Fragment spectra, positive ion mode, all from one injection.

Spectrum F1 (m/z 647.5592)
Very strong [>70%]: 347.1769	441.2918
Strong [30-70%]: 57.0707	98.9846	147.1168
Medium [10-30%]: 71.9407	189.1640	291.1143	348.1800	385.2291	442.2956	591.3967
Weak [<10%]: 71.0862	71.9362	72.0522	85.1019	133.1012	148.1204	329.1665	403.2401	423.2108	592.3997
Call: Ion formula C39H76NaO5+; adduct and structure open. This ion alone may not settle the call. RT 9.7 min.

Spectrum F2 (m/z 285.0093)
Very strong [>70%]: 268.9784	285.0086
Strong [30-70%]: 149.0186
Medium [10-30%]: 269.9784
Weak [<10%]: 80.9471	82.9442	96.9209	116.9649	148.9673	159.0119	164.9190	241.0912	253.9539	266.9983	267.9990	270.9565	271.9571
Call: Tentative formulas, best first: C11H10ClN2O3S+ (score 0.09, explains 45%). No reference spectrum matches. RT 10.4 min.

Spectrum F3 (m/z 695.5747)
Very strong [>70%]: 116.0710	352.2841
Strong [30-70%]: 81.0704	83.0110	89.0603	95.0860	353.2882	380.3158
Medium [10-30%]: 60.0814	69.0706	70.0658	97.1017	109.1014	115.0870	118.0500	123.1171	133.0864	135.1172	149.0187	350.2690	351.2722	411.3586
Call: Low-mass fragments fit 135.1172 C10H15+, 133.0864 C6H13O3+, 118.0500 C4H8NO3+, 116.0710 C5H10NO2+, 115.0870 C5H11N2O+, 109.1014 C8H13+, 97.1017 C7H13+, 95.0860 C7H11+, 89.0603 C4H9O2+, 81.0704 C6H9+, 70.0658 C4H8N+, 69.0706 C5H9+, 60.0814 C3H10N+. Commonly read as 133.0864 (polyethylene glycol unit), 89.0603 (polyethylene glycol unit), 70.0658 (proline immonium), though other structures fit. Formula: undetermined. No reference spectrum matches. RT 9.7 min.

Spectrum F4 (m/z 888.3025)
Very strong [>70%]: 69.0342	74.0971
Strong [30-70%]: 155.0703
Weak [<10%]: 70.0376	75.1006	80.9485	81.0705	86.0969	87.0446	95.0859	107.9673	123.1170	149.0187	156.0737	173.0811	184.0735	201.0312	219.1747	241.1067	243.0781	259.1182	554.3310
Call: Low-mass fragments fit 87.0446 C4H7O2+, 74.0971 C4H12N+, 69.0342 C4H5O+. Formula: undetermined. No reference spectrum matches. RT 8.9 min.

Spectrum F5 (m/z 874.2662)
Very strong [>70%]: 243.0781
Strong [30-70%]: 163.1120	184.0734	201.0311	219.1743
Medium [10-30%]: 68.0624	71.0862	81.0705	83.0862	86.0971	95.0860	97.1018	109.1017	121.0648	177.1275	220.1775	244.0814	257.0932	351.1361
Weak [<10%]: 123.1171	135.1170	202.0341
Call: Low-mass fragments fit 135.1170 C10H15+, 109.1017 C8H13+, 97.1018 C7H13+, 95.0860 C7H11+, 86.0971 C5H12N+, 83.0862 C6H11+, 81.0705 C6H9+, 71.0862 C5H11+. Formula: undetermined. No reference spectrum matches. RT 8.9 min.

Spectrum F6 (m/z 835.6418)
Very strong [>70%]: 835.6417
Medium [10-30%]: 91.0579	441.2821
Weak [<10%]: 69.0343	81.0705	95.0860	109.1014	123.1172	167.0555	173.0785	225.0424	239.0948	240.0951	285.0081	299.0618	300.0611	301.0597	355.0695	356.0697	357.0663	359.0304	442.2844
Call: Low-mass fragments fit 109.1014 C8H13+, 95.0860 C7H11+, 81.0705 C6H9+, 69.0343 C4H5O+. Formula: undetermined. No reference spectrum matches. RT 9.7 min.

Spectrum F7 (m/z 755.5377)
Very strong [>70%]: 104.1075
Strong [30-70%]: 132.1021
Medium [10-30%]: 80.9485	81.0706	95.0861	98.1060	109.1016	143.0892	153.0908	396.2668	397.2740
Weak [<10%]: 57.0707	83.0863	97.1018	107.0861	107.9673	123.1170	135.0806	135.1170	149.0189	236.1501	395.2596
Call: Low-mass fragments fit 135.1170 C10H15+, 109.1016 C8H13+, 107.0861 C8H11+, 104.1075 C5H14NO+, 97.1018 C7H13+, 95.0861 C7H11+, 83.0863 C6H11+, 81.0706 C6H9+, 57.0707 C4H9+. Commonly read as 104.1075 (choline), though other structures fit. Formula: undetermined. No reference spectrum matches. RT 9.8 min.

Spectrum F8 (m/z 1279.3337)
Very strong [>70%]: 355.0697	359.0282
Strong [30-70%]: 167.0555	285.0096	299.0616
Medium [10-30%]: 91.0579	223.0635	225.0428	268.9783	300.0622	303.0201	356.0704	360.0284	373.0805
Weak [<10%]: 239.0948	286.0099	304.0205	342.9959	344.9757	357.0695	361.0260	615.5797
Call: Likely siloxane background ion. RT 9.2 min.

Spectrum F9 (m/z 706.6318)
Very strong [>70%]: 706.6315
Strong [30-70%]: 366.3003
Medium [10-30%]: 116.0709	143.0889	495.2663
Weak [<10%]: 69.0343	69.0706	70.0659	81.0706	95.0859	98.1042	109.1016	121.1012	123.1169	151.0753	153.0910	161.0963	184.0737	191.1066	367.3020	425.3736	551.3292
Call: Likely the lipid Cer 42:0;O4 (C42H85NO5, [M+Na]+). This ion alone may not settle the call. RT 9.4 min.
Annotated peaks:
- 706.6315: C42H85NNaO5+ (precursor)
- 191.1066: C12H15O2+
- 161.0963: C11H13O+
- 153.0910: C9H13O2+
- 151.0753: C9H11O2+
- 121.1012: C9H13+
- 116.0709: C5H10NO2+
- 109.1016: C8H13+
- 95.0859: C7H11+
- 81.0706: C6H9+
- 70.0659: C4H8N+
- 69.0706: C5H9+
- 69.0343: C4H5O+

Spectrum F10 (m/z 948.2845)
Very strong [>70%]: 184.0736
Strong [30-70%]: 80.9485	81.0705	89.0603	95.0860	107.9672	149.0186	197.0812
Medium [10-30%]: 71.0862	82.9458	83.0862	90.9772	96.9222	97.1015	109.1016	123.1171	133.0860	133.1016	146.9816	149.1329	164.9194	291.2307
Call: Low-mass fragments fit 149.1329 C11H17+, 133.1016 C10H13+, 109.1016 C8H13+, 97.1015 C7H13+, 95.0860 C7H11+, 89.0603 C4H9O2+, 83.0862 C6H11+, 81.0705 C6H9+, 71.0862 C5H11+. Commonly read as 89.0603 (polyethylene glycol unit), though other structures fit. Formula: undetermined. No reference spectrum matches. RT 9.1 min.

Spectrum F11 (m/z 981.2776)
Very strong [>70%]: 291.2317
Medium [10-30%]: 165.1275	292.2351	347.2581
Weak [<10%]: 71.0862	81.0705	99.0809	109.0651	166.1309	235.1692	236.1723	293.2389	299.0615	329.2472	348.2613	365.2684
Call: Likely siloxane background ion. This scan alone may not settle the call. RT 9.6 min.

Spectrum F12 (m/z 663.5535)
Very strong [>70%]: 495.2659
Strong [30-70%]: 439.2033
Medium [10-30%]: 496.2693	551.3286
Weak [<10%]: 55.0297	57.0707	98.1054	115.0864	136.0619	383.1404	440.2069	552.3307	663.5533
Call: Ion formula C39H76NaO6+; adduct and structure open. This ion alone may not settle the call. Some main peaks are unassigned, so the spectrum may be mixed. RT 9.0 min.

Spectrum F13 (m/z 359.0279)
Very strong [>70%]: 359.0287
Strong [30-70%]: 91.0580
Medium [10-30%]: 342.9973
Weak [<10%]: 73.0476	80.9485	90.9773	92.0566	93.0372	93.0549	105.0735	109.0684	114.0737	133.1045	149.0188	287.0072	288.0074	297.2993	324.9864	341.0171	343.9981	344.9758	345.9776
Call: Tentative formulas, best first: C10H15O12S+ (score 0.11, explains 50%). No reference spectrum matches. RT 10.4 min.

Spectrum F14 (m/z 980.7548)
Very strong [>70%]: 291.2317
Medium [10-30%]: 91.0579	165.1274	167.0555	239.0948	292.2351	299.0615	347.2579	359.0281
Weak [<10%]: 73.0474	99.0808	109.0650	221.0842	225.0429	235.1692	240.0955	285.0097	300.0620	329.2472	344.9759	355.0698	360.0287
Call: Likely siloxane background ion. This scan alone may not settle the call. RT 9.5 min.

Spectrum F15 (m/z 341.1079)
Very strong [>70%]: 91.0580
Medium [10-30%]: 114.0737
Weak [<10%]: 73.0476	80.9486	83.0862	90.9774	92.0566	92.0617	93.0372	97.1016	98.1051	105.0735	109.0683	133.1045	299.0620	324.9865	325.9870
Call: Tentative formulas, best first: C15H22N2O3PS+ (score 0.29, explains 58%). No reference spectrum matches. RT 10.1 min.

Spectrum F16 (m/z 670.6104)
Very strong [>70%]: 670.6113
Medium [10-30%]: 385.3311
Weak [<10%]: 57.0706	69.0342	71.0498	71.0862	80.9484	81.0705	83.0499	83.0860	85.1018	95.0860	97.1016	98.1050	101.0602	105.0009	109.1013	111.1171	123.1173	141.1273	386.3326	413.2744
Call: Low-mass fragments fit 111.1171 C8H15+, 109.1013 C8H13+, 101.0602 C5H9O2+, 97.1016 C7H13+, 95.0860 C7H11+, 85.1018 C6H13+, 83.0860 C6H11+, 83.0499 C5H7O+, 81.0705 C6H9+, 71.0862 C5H11+, 71.0498 C4H7O+, 69.0342 C4H5O+, 57.0706 C4H9+. Formula: undetermined. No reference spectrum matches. RT 9.3 min.

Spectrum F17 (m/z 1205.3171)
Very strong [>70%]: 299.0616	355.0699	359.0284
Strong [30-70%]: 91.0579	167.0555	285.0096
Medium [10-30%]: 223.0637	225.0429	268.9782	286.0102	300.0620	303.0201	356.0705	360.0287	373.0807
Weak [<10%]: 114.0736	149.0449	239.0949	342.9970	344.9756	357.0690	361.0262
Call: Likely siloxane background ion. RT 9.0 min.

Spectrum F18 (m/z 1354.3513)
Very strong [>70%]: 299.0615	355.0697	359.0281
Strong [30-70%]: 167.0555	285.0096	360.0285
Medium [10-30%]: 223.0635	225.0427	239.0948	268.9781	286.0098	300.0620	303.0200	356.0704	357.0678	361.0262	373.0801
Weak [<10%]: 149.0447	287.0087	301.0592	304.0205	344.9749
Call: Likely siloxane background ion. RT 9.4 min.

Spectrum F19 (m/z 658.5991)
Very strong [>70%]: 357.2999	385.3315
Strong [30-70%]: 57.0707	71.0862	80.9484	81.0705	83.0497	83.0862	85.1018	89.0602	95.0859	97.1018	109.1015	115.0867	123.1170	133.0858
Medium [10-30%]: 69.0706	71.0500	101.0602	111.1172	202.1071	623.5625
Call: Best ion formula, uncertain: C39H80NO6+. This ion alone may not settle the call. RT 9.0 min.
Annotated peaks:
- 623.5625: C39H75O5+
- 385.3315: C23H45O4+
- 357.2999: C21H41O4+
- 202.1071: C9H16NO4+
- 111.1172: C8H15+
- 109.1015: C8H13+
- 101.0602: C5H9O2+
- 97.1018: C7H13+
- 95.0859: C7H11+
- 85.1018: C6H13+
- 83.0862: C6H11+
- 83.0497: C5H7O+
- 81.0705: C6H9+
- 71.0862: C5H11+
- 71.0500: C4H7O+
- 69.0706: C5H9+
- 57.0707: C4H9+

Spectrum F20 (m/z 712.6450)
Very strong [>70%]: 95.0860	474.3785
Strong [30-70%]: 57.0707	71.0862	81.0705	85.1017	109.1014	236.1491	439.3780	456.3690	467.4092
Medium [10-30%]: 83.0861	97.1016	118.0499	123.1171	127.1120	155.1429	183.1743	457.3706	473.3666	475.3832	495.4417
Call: Ion formula C43H86NO6+; adduct and structure open. Likely class: Glycerolipids. RT 10.0 min.
Annotated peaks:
- 495.4417: C31H59O4+
- 467.4092: C29H55O4+
- 456.3690: C26H50NO5+
- 439.3780: C27H51O4+
- 183.1743: C12H23O+
- 155.1429: C10H19O+
- 127.1120: C8H15O+
- 109.1014: C8H13+
- 97.1016: C7H13+
- 95.0860: C7H11+
- 85.1017: C6H13+
- 83.0861: C6H11+
- 81.0705: C6H9+
- 71.0862: C5H11+
- 57.0707: C4H9+

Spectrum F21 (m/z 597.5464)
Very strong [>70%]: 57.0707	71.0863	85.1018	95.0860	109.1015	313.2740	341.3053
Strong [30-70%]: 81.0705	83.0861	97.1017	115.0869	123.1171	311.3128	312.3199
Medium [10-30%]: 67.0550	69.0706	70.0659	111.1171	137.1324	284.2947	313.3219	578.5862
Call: Low-mass fragments fit 137.1324 C10H17+, 115.0869 C5H11N2O+, 111.1171 C8H15+, 109.1015 C8H13+, 97.1017 C7H13+, 95.0860 C7H11+, 85.1018 C6H13+, 83.0861 C6H11+, 81.0705 C6H9+, 71.0863 C5H11+, 70.0659 C4H8N+, 69.0706 C5H9+, 67.0550 C5H7+, 57.0707 C4H9+. Commonly read as 70.0659 (proline immonium), though other structures fit. Formula: undetermined. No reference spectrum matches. RT 9.2 min.

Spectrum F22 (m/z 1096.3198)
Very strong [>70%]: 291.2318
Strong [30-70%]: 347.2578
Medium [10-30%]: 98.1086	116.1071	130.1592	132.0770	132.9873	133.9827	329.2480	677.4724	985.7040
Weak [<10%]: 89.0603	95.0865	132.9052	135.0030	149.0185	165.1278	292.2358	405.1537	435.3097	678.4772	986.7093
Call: Low-mass fragments fit 130.1592 C8H20N+, 95.0865 C7H11+, 89.0603 C4H9O2+. Formula: undetermined. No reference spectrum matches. RT 9.6 min.

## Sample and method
Species: Mus musculus
Acquired on: Q Exactive Plus
Dose: 0
Strain: Neuro-2a
Material: cells
Treatment: untreated control
Project: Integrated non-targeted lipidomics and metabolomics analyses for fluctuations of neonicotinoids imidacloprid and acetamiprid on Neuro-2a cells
